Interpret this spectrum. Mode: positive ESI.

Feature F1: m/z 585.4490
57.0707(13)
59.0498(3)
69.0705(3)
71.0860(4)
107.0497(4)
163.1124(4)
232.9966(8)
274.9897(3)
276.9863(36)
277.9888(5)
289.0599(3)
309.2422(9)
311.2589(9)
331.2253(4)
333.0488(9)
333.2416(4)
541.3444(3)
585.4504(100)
The ion is C35H62NaO5+. Elutes at 62.8 min.

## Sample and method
Organism or sample type: Bathymodiolus puteoserpentis
Mass spectrometer: Q Exactive
Preparation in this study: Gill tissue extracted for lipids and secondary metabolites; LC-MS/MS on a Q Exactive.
Material: gill tissue
Dataset: Bathymodiolus comp
Repository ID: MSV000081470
